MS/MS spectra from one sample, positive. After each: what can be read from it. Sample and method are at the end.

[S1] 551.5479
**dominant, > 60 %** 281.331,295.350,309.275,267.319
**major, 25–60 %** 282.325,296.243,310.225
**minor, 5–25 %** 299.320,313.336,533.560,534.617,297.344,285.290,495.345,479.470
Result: The ion is C35H71N2O2+. This scan alone may not settle the call. RT 3477 s.

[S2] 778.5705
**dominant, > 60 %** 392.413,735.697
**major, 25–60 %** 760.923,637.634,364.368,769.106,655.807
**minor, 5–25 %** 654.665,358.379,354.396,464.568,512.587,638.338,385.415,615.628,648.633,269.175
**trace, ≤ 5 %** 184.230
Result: The ion is C45H81NO7P+. This scan alone may not settle the call. Much of the strong signal is not assigned to this ion. RT 3478 s.

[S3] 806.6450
**dominant, > 60 %** 626.620 [C43H80NO+]
**major, 25–60 %** 644.588 [C46H76O+•]
**minor, 5–25 %** 628.633,614.639
Result: Ion C48H88NO8+, likely [M+H]+ of C48H87NO8; structure open. This scan alone may not settle the call. RT 3480 s.

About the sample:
Source: Mus musculus
Instrument: LTQ Orbitrap Velos
This injection: extract: MPLEx chloroform/methanol, lipid phase; strain: C57BL/6J; material: brain cortex; time: 2 days; method: LC-MS/MS lipidomics, positive mode, C18 150 mm; treatment: mock (PBS)
Project: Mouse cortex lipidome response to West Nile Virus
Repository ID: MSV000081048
